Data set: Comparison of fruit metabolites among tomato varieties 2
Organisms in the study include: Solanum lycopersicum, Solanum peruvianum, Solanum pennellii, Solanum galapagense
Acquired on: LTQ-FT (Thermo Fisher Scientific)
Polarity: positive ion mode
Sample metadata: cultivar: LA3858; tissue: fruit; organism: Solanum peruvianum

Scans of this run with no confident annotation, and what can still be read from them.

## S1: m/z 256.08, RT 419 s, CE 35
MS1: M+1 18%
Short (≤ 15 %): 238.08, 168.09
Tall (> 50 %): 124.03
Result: Ion formula probably C11H14NO6+. A better scan would help confirm this.

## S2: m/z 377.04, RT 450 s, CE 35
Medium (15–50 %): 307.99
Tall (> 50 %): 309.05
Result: Reads as inorganic or metal-containing ion. A better scan would help confirm this. Confidence 0.78.

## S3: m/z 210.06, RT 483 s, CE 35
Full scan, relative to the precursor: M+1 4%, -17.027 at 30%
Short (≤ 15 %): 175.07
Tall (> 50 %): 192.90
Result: Ion formula probably C6H12NO7+. This ion alone may not settle the call.

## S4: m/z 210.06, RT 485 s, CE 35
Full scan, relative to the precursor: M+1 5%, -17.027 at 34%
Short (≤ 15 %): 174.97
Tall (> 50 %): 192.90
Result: Ion formula probably C6H12NO7+. This ion alone may not settle the call.

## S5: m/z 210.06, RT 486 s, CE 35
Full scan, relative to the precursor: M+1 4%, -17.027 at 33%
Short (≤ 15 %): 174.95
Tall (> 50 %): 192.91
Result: Ion formula probably C6H12NO7+. This ion alone may not settle the call.

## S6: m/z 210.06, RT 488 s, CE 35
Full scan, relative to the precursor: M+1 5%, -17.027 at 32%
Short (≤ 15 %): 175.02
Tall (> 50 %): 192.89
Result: Ion formula probably C6H12NO7+. This ion alone may not settle the call.

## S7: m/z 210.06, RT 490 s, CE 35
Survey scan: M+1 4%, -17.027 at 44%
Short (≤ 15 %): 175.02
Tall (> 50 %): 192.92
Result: Ion formula probably C6H12NO7+. This ion alone may not settle the call.

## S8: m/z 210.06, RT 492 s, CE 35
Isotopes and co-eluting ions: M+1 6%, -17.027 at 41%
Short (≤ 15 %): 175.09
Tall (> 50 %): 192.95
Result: Ion formula probably C6H12NO7+. This ion alone may not settle the call.

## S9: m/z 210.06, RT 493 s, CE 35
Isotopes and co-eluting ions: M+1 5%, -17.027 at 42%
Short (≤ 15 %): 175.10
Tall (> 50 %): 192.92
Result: Ion formula probably C6H12NO7+. This ion alone may not settle the call.

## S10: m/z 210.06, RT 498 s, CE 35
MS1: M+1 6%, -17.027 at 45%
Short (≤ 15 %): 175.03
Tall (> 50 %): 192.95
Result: Ion formula probably C6H12NO7+. This ion alone may not settle the call.

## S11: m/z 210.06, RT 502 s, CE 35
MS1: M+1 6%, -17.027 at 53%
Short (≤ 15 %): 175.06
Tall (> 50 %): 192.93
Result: Ion formula probably C6H12NO7+. This ion alone may not settle the call.

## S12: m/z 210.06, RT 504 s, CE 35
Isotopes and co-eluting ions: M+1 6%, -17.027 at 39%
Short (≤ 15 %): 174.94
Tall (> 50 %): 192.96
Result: Ion formula probably C6H12NO7+. This ion alone may not settle the call.

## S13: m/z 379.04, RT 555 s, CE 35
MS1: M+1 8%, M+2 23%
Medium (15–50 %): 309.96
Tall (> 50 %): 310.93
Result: Reads as inorganic or metal-containing ion. A better scan would help confirm this. Confidence 0.78.

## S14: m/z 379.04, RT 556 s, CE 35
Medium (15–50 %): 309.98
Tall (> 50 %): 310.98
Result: Reads as inorganic or metal-containing ion. A better scan would help confirm this. Confidence 0.78.

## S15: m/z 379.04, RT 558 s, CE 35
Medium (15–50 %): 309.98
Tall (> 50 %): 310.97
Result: Reads as inorganic or metal-containing ion. A better scan would help confirm this. Confidence 0.78.

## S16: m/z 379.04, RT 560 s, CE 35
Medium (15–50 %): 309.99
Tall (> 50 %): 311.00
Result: Reads as inorganic or metal-containing ion. A better scan would help confirm this. Confidence 0.78.

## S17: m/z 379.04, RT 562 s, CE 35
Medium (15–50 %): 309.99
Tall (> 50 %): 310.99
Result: Reads as inorganic or metal-containing ion. A better scan would help confirm this. Confidence 0.78.

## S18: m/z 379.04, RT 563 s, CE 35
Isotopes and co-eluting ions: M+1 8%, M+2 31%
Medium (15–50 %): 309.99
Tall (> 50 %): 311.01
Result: Reads as inorganic or metal-containing ion. A better scan would help confirm this. Confidence 0.78.

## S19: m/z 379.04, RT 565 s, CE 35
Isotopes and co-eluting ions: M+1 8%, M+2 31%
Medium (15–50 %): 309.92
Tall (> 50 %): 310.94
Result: Reads as inorganic or metal-containing ion. A better scan would help confirm this. Confidence 0.78.

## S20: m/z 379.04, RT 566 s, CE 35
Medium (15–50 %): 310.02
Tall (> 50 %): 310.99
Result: Reads as inorganic or metal-containing ion. A better scan would help confirm this. Confidence 0.78.

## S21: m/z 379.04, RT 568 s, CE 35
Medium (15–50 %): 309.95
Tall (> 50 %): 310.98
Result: Reads as inorganic or metal-containing ion. A better scan would help confirm this. Confidence 0.78.

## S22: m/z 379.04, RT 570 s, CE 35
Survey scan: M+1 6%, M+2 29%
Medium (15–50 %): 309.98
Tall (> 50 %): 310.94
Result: Reads as inorganic or metal-containing ion. A better scan would help confirm this. Confidence 0.78.

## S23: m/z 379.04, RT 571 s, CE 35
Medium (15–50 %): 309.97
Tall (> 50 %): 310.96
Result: Reads as inorganic or metal-containing ion. A better scan would help confirm this. Confidence 0.78.

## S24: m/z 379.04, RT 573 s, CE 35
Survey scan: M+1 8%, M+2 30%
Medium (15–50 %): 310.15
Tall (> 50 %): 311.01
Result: Reads as inorganic or metal-containing ion. A better scan would help confirm this. Confidence 0.78.

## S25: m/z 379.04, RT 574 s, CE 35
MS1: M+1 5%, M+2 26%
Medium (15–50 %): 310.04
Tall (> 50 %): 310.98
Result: Reads as inorganic or metal-containing ion. A better scan would help confirm this. Confidence 0.78.

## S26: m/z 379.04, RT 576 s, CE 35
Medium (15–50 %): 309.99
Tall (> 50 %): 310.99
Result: Reads as inorganic or metal-containing ion. A better scan would help confirm this. Confidence 0.78.

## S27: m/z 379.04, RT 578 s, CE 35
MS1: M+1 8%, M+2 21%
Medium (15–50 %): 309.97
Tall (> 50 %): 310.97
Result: Reads as inorganic or metal-containing ion. A better scan would help confirm this. Confidence 0.78.

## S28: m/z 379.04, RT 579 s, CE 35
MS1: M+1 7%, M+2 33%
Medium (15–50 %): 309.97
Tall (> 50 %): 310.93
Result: Reads as inorganic or metal-containing ion. A better scan would help confirm this. Confidence 0.78.

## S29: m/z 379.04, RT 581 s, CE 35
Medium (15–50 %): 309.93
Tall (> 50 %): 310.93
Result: Reads as inorganic or metal-containing ion. A better scan would help confirm this. Confidence 0.78.
